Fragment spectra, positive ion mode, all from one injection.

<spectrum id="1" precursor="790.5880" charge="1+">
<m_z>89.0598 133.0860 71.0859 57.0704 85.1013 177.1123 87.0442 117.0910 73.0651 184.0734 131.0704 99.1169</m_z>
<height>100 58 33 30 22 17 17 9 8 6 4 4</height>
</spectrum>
C39H84NO14+; most likely C39H80O14 as [M+NH4]+. No structure assigned. Class: Organooxygen compounds. Retention time: 327 s.
Structure candidates for C39H80O14 [M+NH4]+, most likely first: CCCCCCCCCCCCCOCCOCCOCCOCCOCCOCCOCCOCCOCCOCCOCCOCCOCCO, p=26%; CC(C)CCCCCCCCCCOCCOCCOCCOCCOCCOCCOCCOCCOCCOCCOCCOCCOCCO, p=5%; other, p=69%
Assigned peaks: 177.1123: C8H17O4+; 133.0860: C6H13O3+; 131.0704: C6H11O3+; 117.0910: C6H13O2+; 99.1169: C7H15+; 89.0598: C4H9O2+; 87.0442: C4H7O2+; 85.1013: C6H13+; 73.0651: C4H9O+; 71.0859: C5H11+; 57.0704: C4H9+

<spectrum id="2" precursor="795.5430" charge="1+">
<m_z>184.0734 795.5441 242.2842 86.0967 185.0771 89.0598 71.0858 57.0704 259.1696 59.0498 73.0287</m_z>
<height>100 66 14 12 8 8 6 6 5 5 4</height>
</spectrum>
Low-mass fragments fit 89.0598 C4H9O2+, 86.0967 C5H12N+, 71.0858 C5H11+, 59.0498 C3H7O+, 57.0704 C4H9+. Formula: undetermined. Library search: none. Retention time: 328 s.

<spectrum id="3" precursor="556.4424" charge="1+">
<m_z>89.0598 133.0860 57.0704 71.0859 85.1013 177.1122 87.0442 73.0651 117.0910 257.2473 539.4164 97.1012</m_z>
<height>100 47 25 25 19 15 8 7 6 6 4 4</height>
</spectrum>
Likely Octaethylene glycol monododecyl ether, CCCCCCCCCCCCOCCOCCOCCOCCOCCOCCOCCOCCO or a close isomer (C28H58O9, [M+NH4]+). Class: Organooxygen compounds. Retention time: 328 s.
Structure candidates for C28H58O9 [M+NH4]+, most likely first: Octaethylene glycol monododecyl ether, CCCCCCCCCCCCOCCOCCOCCOCCOCCOCCOCCOCCO, p=74%; other, p=26%
Assigned peaks: 539.4164: C28H59O9+ (NH3 lost); 257.2473: C16H33O2+; 177.1122: C8H17O4+; 133.0860: C6H13O3+; 117.0910: C6H13O2+; 97.1012: C7H13+; 89.0598: C4H9O2+; 87.0442: C4H7O2+; 85.1013: C6H13+; 73.0651: C4H9O+; 71.0859: C5H11+; 57.0704: C4H9+

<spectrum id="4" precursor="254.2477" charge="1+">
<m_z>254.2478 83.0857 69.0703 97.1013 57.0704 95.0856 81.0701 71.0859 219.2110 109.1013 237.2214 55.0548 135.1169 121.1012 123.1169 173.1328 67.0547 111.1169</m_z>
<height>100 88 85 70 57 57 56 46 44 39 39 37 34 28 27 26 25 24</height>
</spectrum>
C16H32NO+; most likely C16H31NO as [M+H]+. No structure assigned. Class: Fatty Acyls. Retention time: 329 s.
Assigned peaks: 254.2478: C16H32NO+ (precursor); 237.2214: C16H29O+ (NH3 lost); 219.2110: C16H27+ (H2O + NH3 lost); 135.1169: C10H15+; 123.1169: C9H15+; 111.1169: C8H15+; 109.1013: C8H13+; 97.1013: C7H13+; 95.0856: C7H11+; 83.0857: C6H11+; 81.0701: C6H9+; 71.0859: C5H11+; 69.0703: C5H9+; 67.0547: C5H7+; 57.0704: C4H9+; 55.0548: C4H7+

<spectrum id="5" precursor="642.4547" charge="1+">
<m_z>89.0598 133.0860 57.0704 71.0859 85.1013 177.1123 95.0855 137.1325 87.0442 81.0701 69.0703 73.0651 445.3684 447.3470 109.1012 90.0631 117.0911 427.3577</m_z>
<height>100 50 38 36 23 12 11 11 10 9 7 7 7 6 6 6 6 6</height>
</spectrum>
Low-mass fragments fit 137.1325 C10H17+, 109.1012 C8H13+, 95.0855 C7H11+, 89.0598 C4H9O2+, 87.0442 C4H7O2+, 85.1013 C6H13+, 81.0701 C6H9+, 71.0859 C5H11+, 69.0703 C5H9+, 57.0704 C4H9+. Candidate ion formulas, none certain: C35H64NO9+ (score 0.15, explains 93%). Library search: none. Retention time: 329 s.

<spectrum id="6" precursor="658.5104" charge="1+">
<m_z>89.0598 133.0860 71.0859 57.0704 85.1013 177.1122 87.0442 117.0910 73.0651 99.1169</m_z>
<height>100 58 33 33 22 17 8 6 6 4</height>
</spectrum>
Tentatively C13-Alcohol-10-ethoxylate, CCCCCCCCCCCCCOCCOCCOCCOCCOCCOCCOCCOCCOCCOCCO or a related isomer (C33H68O11, [M+NH4]+). Class: Organooxygen compounds. Retention time: 329 s.
Structure candidates for C33H68O11 [M+NH4]+, most likely first: C13-Alcohol-10-ethoxylate, CCCCCCCCCCCCCOCCOCCOCCOCCOCCOCCOCCOCCOCCOCCO, p=38%; CC(C)CCCCCCCCCCOCCOCCOCCOCCOCCOCCOCCOCCOCCOCCO, p=4%; other, p=58%
Assigned peaks: 177.1122: C8H17O4+; 133.0860: C6H13O3+; 117.0910: C6H13O2+; 99.1169: C7H15+; 89.0598: C4H9O2+; 87.0442: C4H7O2+; 85.1013: C6H13+; 73.0651: C4H9O+; 71.0859: C5H11+; 57.0704: C4H9+

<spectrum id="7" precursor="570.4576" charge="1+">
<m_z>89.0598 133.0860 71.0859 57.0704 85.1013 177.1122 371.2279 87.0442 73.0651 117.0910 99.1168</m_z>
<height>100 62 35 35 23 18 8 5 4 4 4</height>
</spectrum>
Tentatively CCCCCCCCCCCCCOCCOCCOCCOCCOCCOCCOCCOCCO or a related isomer (C29H60O9, [M+NH4]+). Retention time: 329 s.
Structure candidates for C29H60O9 [M+NH4]+, most likely first: CCCCCCCCCCCCCOCCOCCOCCOCCOCCOCCOCCOCCO, p=40%; CC(C)CCCCCCCCCCOCCOCCOCCOCCOCCOCCOCCOCCO, p=5%; CCCCCCCCCCCC(C)OCCOCCOCCOCCOCCOCCOCCOCCO, p=4%; other, p=51%
Assigned peaks: 371.2279: C16H35O9+; 177.1122: C8H17O4+; 133.0860: C6H13O3+; 117.0910: C6H13O2+; 99.1168: C7H15+; 89.0598: C4H9O2+; 87.0442: C4H7O2+; 85.1013: C6H13+; 73.0651: C4H9O+; 71.0859: C5H11+; 57.0704: C4H9+

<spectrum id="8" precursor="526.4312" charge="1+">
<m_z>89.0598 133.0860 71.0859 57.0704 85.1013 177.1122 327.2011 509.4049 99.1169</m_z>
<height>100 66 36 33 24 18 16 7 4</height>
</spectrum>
Tentatively CCCCCCCCCCCCCOCCOCCOCCOCCOCCOCCOCCO or a related isomer (C27H56O8, [M+NH4]+). Class: Organooxygen compounds. Retention time: 329 s.
Structure candidates for C27H56O8 [M+NH4]+, most likely first: CCCCCCCCCCCCCOCCOCCOCCOCCOCCOCCOCCO, p=69%; CC(C)CCCCCCCCCCOCCOCCOCCOCCOCCOCCOCCO, p=4%; other, p=27%
Assigned peaks: 509.4049: C27H57O8+ (NH3 lost); 327.2011: C14H31O8+; 99.1169: C7H15+; 85.1013: C6H13+; 71.0859: C5H11+; 57.0704: C4H9+

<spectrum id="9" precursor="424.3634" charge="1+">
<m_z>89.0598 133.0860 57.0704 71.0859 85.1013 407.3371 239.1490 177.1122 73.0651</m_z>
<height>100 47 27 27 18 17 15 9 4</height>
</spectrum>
Tentatively Laureth-5, CCCCCCCCCCCCOCCOCCOCCOCCOCCO or a related isomer (C22H46O6, [M+NH4]+). Class: Organooxygen compounds. Retention time: 329 s.
Structure candidates for C22H46O6 [M+NH4]+, most likely first: Laureth-5, CCCCCCCCCCCCOCCOCCOCCOCCOCCO, p=69%; CCCCCC(C)CCCCCOCCOCCOCCOCCOCCO, p=7%; CCCCCCCCC(C)CCOCCOCCOCCOCCOCCO, p=6%; CCCCCCC(C)CCCCOCCOCCOCCOCCOCCO, p=3%; other, p=15%
Assigned peaks: 407.3371: C22H47O6+ (NH3 lost); 239.1490: C10H23O6+; 85.1013: C6H13+; 73.0651: C4H9O+; 71.0859: C5H11+; 57.0704: C4H9+

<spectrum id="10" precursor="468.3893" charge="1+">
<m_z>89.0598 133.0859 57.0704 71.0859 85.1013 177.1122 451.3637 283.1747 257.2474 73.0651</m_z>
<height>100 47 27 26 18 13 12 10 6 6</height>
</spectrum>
Tentatively Hexaethylene glycol monododecyl ether, CCCCCCCCCCCCOCCOCCOCCOCCOCCOCCO or a related isomer (C24H50O7, [M+NH4]+). Class: Organooxygen compounds. Retention time: 329 s.
Structure candidates for C24H50O7 [M+NH4]+, most likely first: Hexaethylene glycol monododecyl ether, CCCCCCCCCCCCOCCOCCOCCOCCOCCOCCO, p=57%; other, p=43%
Assigned peaks: 451.3637: C24H51O7+ (NH3 lost); 283.1747: C12H27O7+; 257.2474: C16H33O2+; 85.1013: C6H13+; 73.0651: C4H9O+; 71.0859: C5H11+; 57.0704: C4H9+

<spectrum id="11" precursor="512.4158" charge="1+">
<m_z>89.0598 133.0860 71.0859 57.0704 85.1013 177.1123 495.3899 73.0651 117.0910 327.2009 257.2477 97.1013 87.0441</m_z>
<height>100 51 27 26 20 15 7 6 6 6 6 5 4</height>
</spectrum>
Tentatively Dodecylheptaglycol, CCCCCCCCCCCCOCCOCCOCCOCCOCCOCCOCCO or a related isomer (C26H54O8, [M+NH4]+). Class: Organooxygen compounds. Retention time: 330 s.
Structure candidates for C26H54O8 [M+NH4]+, most likely first: Dodecylheptaglycol, CCCCCCCCCCCCOCCOCCOCCOCCOCCOCCOCCO, p=53%; other, p=47%
Assigned peaks: 495.3899: C26H55O8+ (NH3 lost); 327.2009: C14H31O8+; 257.2477: C16H33O2+; 177.1123: C8H17O4+; 133.0860: C6H13O3+; 117.0910: C6H13O2+; 97.1013: C7H13+; 89.0598: C4H9O2+; 87.0441: C4H7O2+; 85.1013: C6H13+; 73.0651: C4H9O+; 71.0859: C5H11+; 57.0704: C4H9+

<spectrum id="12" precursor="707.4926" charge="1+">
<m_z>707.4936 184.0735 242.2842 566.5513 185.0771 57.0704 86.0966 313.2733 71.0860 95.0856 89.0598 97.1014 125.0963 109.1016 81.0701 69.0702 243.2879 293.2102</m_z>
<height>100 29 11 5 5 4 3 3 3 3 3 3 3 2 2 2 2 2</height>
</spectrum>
Low-mass fragments fit 109.1016 C8H13+, 97.1014 C7H13+, 95.0856 C7H11+, 89.0598 C4H9O2+, 86.0966 C5H12N+, 81.0701 C6H9+, 71.0860 C5H11+, 69.0702 C5H9+, 57.0704 C4H9+. Formula: undetermined. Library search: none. Retention time: 330 s.

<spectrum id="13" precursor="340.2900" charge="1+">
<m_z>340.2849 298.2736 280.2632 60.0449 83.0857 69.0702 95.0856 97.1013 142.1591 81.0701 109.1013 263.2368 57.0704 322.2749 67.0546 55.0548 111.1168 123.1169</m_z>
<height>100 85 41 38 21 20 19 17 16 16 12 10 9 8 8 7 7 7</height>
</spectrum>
Low-mass fragments fit 123.1169 C9H15+, 111.1168 C8H15+, 109.1013 C8H13+, 97.1013 C7H13+, 95.0856 C7H11+, 83.0857 C6H11+, 81.0701 C6H9+, 69.0702 C5H9+, 67.0546 C5H7+, 60.0449 C2H6NO+, 57.0704 C4H9+, 55.0548 C4H7+. Formula: undetermined. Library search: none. Retention time: 330 s.

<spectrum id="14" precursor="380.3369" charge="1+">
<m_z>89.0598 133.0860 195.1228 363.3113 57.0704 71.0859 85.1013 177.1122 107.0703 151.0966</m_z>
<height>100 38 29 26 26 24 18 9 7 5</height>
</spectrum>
Likely 3,6,9,12-Tetraoxatetracosan-1-ol, CCCCCCCCCCCCOCCOCCOCCOCCO or a close isomer (C20H42O5, [M+NH4]+). Retention time: 330 s.
Structure candidates for C20H42O5 [M+NH4]+, most likely first: 3,6,9,12-Tetraoxatetracosan-1-ol, CCCCCCCCCCCCOCCOCCOCCOCCO, p=75%; 2-[2-[2-[2-(9-methylundecoxy)ethoxy]ethoxy]ethoxy]ethanol, CCC(C)CCCCCCCCOCCOCCOCCOCCO, p=3%; 2-[2-[2-[2-(10-methylundecoxy)ethoxy]ethoxy]ethoxy]ethanol, CC(C)CCCCCCCCCOCCOCCOCCOCCO, p=3%; other, p=19%
Assigned peaks: 363.3113: C20H43O5+ (NH3 lost); 195.1228: C8H19O5+; 151.0966: C6H15O4+; 107.0703: C4H11O3+; 85.1013: C6H13+; 71.0859: C5H11+; 57.0704: C4H9+

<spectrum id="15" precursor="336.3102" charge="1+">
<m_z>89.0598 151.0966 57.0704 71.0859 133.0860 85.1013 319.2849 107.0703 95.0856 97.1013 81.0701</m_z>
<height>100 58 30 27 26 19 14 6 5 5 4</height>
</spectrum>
Likely Triethylene Glycol Monododecyl Ether, CCCCCCCCCCCCOCCOCCOCCO or a close isomer (C18H38O4, [M+NH4]+). Retention time: 330 s.
Structure candidates for C18H38O4 [M+NH4]+, most likely first: Triethylene Glycol Monododecyl Ether, CCCCCCCCCCCCOCCOCCOCCO, p=79%; 2-[2-[2-(10-methylundecoxy)ethoxy]ethoxy]ethanol, CC(C)CCCCCCCCCOCCOCCOCCO, p=3%; other, p=18%
Assigned peaks: 319.2849: C18H39O4+ (NH3 lost); 151.0966: C6H15O4+; 107.0703: C4H11O3+; 97.1013: C7H13+; 95.0856: C7H11+; 85.1013: C6H13+; 81.0701: C6H9+; 71.0859: C5H11+; 57.0704: C4H9+

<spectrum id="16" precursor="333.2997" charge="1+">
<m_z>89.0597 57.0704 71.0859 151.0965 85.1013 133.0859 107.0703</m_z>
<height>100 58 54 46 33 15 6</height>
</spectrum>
Tentatively 2-[2-(2-tridecoxyethoxy)ethoxy]ethanol, CCCCCCCCCCCCCOCCOCCOCCO or a related isomer (C19H40O4, [M+H]+). Class: Organooxygen compounds. Retention time: 332 s.
Structure candidates for C19H40O4 [M+H]+, most likely first: 2-[2-(2-tridecoxyethoxy)ethoxy]ethanol, CCCCCCCCCCCCCOCCOCCOCCO, p=65%; 2-[2-[2-(11-methyldodecoxy)ethoxy]ethoxy]ethanol, CC(C)CCCCCCCCCCOCCOCCOCCO, p=4%; other, p=31%
Assigned peaks: 151.0965: C6H15O4+; 107.0703: C4H11O3+; 85.1013: C6H13+; 71.0859: C5H11+; 57.0704: C4H9+

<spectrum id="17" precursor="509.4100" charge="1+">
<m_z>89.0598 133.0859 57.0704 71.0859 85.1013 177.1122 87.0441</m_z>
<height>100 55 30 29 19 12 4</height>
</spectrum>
Low-mass fragments fit 89.0598 C4H9O2+, 85.1013 C6H13+, 71.0859 C5H11+, 57.0704 C4H9+. Formula: undetermined. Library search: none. Retention time: 332 s.

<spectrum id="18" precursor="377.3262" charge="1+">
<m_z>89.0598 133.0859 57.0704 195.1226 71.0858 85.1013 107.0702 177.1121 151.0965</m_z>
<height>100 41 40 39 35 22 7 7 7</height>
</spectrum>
C21H45O5+; most likely C21H44O5 as [M+H]+. No structure assigned. Retention time: 333 s.
Structure candidates for C21H44O5 [M+H]+, most likely first: 2-[2-[2-(2-tridecoxyethoxy)ethoxy]ethoxy]ethanol, CCCCCCCCCCCCCOCCOCCOCCOCCO, p=44%; other, p=56%
Assigned peaks: 195.1226: C8H19O5+; 151.0965: C6H15O4+; 107.0702: C4H11O3+; 85.1013: C6H13+; 71.0858: C5H11+; 57.0704: C4H9+

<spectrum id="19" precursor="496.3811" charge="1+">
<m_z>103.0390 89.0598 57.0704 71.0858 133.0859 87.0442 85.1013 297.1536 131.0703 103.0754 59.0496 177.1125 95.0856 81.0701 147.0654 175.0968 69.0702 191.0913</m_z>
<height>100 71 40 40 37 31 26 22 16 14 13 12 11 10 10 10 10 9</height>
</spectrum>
Tentatively CCCCCCCCCCCCCOCCOCCOCCOCCOCCOCC(=O)O or a related isomer (C25H50O8, [M+NH4]+). Retention time: 333 s.
Structure candidates for C25H50O8 [M+NH4]+, most likely first: CCCCCCCCCCCCCOCCOCCOCCOCCOCCOCC(=O)O, p=59%; other, p=41%
Assigned peaks: 297.1536: C12H25O8+; 191.0913: C8H15O5+; 177.1125: C8H17O4+; 175.0968: C8H15O4+; 147.0654: C6H11O4+; 133.0859: C6H13O3+; 131.0703: C6H11O3+; 103.0754: C5H11O2+; 103.0390: C4H7O3+; 95.0856: C7H11+; 89.0598: C4H9O2+; 87.0442: C4H7O2+; 85.1013: C6H13+; 81.0701: C6H9+; 71.0858: C5H11+; 69.0702: C5H9+; 59.0496: C3H7O+; 57.0704: C4H9+

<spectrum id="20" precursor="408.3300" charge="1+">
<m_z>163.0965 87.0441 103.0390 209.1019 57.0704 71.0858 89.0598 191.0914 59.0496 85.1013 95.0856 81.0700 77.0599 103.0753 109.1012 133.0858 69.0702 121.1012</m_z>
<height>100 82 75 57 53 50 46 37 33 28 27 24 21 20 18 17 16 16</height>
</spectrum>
C21H46NO6+; most likely C21H42O6 as [M+NH4]+. No structure assigned. Retention time: 334 s.
Structure candidates for C21H42O6 [M+NH4]+, most likely first: tridecyl 2-[2-[2-(2-hydroxyethoxy)ethoxy]ethoxy]acetate, CCCCCCCCCCCCCOC(=O)COCCOCCOCCO, p=10%; 2-[2-[2-(2-tridecoxyethoxy)ethoxy]ethoxy]acetic acid, CCCCCCCCCCCCCOCCOCCOCCOCC(=O)O, p=10%; other, p=80%
Assigned peaks: 209.1019: C8H17O6+; 191.0914: C8H15O5+; 163.0965: C7H15O4+; 109.1012: C8H13+; 103.0753: C5H11O2+; 103.0390: C4H7O3+; 95.0856: C7H11+; 87.0441: C4H7O2+; 85.1013: C6H13+; 81.0700: C6H9+; 77.0599: C3H9O2+; 71.0858: C5H11+; 69.0702: C5H9+; 59.0496: C3H7O+; 57.0704: C4H9+

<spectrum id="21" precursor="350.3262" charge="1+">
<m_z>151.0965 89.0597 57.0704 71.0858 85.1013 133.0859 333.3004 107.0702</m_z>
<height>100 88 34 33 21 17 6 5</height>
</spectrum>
Tentatively 2-[2-(2-tridecoxyethoxy)ethoxy]ethanol, CCCCCCCCCCCCCOCCOCCOCCO or a related isomer (C19H40O4, [M+NH4]+). Retention time: 334 s.
Structure candidates for C19H40O4 [M+NH4]+, most likely first: 2-[2-(2-tridecoxyethoxy)ethoxy]ethanol, CCCCCCCCCCCCCOCCOCCOCCO, p=59%; 2-[2-[2-(11-methyldodecoxy)ethoxy]ethoxy]ethanol, CC(C)CCCCCCCCCCOCCOCCOCCO, p=7%; other, p=34%
Assigned peaks: 333.3004: C19H41O4+ (NH3 lost); 151.0965: C6H15O4+; 107.0702: C4H11O3+; 85.1013: C6H13+; 71.0858: C5H11+; 57.0704: C4H9+

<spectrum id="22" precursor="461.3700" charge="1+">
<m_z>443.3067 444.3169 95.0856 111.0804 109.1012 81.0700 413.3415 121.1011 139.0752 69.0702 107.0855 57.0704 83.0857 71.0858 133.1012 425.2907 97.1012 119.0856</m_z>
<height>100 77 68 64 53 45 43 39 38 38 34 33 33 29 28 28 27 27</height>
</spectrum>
Low-mass fragments fit 133.1012 C10H13+, 119.0856 C9H11+, 109.1012 C8H13+, 107.0855 C8H11+, 97.1012 C7H13+, 95.0856 C7H11+, 83.0857 C6H11+, 81.0700 C6H9+, 71.0858 C5H11+, 69.0702 C5H9+, 57.0704 C4H9+. Formula: undetermined. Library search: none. Retention time: 334 s.

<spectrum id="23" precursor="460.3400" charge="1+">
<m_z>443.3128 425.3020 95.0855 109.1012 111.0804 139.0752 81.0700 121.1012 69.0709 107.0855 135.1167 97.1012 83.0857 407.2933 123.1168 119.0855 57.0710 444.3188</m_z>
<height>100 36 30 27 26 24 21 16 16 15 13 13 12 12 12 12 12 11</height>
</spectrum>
Best ion formula, uncertain: C26H47NNaO4+. This ion alone may not settle the call. Retention time: 335 s.
Assigned peaks: 443.3128: C26H44NaO4+ (NH3 lost); 139.0752: C8H11O2+; 135.1167: C10H15+; 123.1168: C9H15+; 119.0855: C9H11+; 111.0804: C7H11O+; 109.1012: C8H13+; 107.0855: C8H11+; 97.1012: C7H13+; 95.0855: C7H11+; 83.0857: C6H11+; 81.0700: C6H9+; 69.0709: C5H9+; 57.0710: C4H9+

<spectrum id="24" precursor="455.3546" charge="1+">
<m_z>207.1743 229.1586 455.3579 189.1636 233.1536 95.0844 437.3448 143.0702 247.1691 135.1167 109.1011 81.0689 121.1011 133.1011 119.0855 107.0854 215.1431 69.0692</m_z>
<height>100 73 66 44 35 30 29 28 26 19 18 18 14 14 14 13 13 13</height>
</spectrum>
Mass differences fit H2O to 437.3448. Candidate ion formulas, none certain: C30H47O3+ (score 0.65, explains 100%); C27H51O3S+ (score 0.35, explains 97%). Under C30H47O3+: peaks explained: 437.3448 C30H45O2+, 247.1691 C16H23O2+, 233.1536 C15H21O2+, 229.1586 C16H21O+, 215.1431 C15H19O+, 207.1743 C14H23O+, 189.1636 C14H21+, 143.0702 C7H11O3+, 135.1167 C10H15+, 133.1011 C10H13+, 119.0855 C9H11+, 109.1011 C8H13+, 107.0854 C8H11+, 95.0844 C7H11+, 81.0689 C6H9+, 69.0692 C5H9+. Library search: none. Retention time: 335 s.

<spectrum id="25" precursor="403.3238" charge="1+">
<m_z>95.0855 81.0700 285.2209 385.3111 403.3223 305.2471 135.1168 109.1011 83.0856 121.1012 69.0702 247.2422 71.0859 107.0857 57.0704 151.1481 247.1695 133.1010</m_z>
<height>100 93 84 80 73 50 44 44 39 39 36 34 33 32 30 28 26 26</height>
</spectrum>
Low-mass fragments fit 151.1481 C11H19+, 135.1168 C10H15+, 133.1010 C10H13+, 109.1011 C8H13+, 107.0857 C8H11+, 95.0855 C7H11+, 83.0856 C6H11+, 81.0700 C6H9+, 71.0859 C5H11+, 69.0702 C5H9+, 57.0704 C4H9+. Formula: undetermined. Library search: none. Retention time: 337 s.

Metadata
Source: Homo sapiens
Acquired on: Q Exactive
Method: C18 positive ESI, Q Exactive
Study: Amerindians UrbanizationGradient
